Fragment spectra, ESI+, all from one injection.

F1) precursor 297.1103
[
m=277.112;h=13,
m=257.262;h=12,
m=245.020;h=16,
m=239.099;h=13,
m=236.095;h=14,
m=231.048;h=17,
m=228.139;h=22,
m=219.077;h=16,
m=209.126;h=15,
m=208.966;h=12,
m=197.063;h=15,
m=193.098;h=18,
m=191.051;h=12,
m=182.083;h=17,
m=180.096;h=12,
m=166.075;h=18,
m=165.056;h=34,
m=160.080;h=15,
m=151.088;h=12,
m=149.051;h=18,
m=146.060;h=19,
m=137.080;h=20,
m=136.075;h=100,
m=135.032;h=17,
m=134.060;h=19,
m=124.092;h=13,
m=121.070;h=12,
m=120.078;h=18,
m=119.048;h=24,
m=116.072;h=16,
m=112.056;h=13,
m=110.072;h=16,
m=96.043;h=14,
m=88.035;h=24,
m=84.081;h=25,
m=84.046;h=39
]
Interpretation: Tentative composition C13H17N2O6+. A better scan would help confirm this. Retention time: 1.1 min.

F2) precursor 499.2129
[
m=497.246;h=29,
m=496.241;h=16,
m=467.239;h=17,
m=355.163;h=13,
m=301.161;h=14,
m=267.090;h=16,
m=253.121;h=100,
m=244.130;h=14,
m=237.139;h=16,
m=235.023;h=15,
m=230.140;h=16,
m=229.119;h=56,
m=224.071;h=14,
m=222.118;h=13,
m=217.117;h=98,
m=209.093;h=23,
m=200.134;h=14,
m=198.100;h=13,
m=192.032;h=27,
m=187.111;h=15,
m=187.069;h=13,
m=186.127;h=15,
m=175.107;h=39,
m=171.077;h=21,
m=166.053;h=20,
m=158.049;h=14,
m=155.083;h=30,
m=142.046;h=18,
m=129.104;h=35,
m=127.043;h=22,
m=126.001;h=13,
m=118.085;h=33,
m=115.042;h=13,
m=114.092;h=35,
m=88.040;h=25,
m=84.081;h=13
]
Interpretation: Precursor loses C12H20O10 to 175.107. Low-mass fragments fit 171.077 C7H11N2O3+, 114.092 C6H12NO+, 88.040 C3H6NO2+, 84.081 C5H10N+. Retention time: 1.1 min.

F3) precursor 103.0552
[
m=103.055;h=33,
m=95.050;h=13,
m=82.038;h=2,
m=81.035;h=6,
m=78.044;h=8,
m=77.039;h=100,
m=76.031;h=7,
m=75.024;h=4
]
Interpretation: Low-mass fragments fit 77.039 C6H5+. Retention time: 1.1 min.

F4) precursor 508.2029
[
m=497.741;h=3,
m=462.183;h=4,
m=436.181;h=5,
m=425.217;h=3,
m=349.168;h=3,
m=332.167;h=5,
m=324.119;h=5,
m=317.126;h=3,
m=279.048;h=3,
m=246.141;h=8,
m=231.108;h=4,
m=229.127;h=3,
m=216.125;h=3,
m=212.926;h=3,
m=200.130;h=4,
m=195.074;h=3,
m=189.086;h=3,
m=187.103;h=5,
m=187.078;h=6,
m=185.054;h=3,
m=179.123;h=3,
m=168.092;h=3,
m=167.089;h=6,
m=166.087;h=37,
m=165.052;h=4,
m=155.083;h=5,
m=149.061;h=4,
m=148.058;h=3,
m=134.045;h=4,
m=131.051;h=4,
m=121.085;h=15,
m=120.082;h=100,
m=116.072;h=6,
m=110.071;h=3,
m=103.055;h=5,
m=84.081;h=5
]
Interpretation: Tentative composition C21H34NO13+. Another ion of the same compound would help confirm this. (p = 0.85). Retention time: 1.1 min.
Fragment ions: 200.130: C10H18NO3+; 166.087: C9H12NO2+; 134.045: C4H8NO4+; 120.082: C8H10N+; 116.072: C5H10NO2+; 103.055: C8H7+; 84.081: C5H10N+

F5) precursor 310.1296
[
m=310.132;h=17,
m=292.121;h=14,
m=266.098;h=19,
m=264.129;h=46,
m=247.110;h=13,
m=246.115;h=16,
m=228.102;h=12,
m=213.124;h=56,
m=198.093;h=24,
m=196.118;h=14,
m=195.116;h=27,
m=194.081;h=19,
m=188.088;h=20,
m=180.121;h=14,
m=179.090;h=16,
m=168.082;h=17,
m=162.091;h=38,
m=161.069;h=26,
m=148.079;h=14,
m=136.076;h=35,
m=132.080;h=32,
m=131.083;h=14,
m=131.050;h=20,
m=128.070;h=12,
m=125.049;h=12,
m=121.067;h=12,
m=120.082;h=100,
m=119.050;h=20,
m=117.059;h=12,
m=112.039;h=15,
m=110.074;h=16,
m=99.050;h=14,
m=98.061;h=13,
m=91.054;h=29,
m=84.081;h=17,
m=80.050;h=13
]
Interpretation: Composition C15H20NO6+; not identified further. A better scan would help confirm this. Retention time: 1.2 min.

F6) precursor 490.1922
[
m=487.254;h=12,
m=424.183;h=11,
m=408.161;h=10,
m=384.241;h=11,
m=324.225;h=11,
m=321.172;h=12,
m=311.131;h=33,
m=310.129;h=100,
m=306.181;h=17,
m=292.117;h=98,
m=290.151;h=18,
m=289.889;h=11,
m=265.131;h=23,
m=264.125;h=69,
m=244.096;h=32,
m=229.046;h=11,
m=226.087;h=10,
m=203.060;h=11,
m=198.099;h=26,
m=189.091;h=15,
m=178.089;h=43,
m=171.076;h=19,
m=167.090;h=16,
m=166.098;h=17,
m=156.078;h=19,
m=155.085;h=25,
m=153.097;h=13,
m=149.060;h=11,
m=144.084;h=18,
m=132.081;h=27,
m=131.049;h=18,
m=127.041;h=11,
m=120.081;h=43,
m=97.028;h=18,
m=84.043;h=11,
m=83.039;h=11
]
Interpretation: Composition C21H32NO12+; not identified further. Retention time: 1.2 min.

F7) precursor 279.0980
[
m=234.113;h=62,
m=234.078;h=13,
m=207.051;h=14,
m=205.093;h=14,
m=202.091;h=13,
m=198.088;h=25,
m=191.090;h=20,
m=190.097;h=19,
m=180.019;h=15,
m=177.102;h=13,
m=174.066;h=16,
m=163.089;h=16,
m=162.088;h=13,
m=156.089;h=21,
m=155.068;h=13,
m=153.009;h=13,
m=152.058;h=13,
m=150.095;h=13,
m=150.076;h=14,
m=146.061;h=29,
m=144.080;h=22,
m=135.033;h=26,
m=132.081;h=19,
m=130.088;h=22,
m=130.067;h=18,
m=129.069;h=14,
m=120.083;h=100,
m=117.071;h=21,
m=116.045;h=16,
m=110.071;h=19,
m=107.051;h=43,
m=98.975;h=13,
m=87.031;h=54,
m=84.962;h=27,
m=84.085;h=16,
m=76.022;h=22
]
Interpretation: Tentative composition C13H15N2O5+. A better scan would help confirm this. Retention time: 1.4 min.

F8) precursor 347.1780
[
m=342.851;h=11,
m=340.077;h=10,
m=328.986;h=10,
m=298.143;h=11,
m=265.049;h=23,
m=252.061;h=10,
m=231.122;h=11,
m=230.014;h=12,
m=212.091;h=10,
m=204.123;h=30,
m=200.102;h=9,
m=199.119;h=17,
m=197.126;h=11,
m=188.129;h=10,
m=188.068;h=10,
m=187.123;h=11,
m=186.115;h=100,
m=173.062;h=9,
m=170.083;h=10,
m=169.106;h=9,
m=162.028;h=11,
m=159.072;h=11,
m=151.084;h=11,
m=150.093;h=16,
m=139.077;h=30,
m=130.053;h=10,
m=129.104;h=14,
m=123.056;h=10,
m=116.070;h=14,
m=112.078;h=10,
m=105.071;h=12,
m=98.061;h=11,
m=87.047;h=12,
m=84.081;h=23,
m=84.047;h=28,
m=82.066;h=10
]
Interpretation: Low-mass fragments fit 170.083 C8H12NO3+, 150.093 C9H12NO+, 105.071 C8H9+, 98.061 C5H8NO+, 84.081 C5H10N+, 82.066 C5H8N+. Retention time: 1.5 min.

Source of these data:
Species: Prevotella sp. oral taxon 317
Acquired on: maXis
Sample: medium: fecal culture medium with bile salts; material: bacterial culture; method: polar C18 reverse phase, positive ESI, maXis Q-ToF; extract: methanol; strain: Prevotella sp. F0108; time: 72 h anaerobic incubation
Dataset: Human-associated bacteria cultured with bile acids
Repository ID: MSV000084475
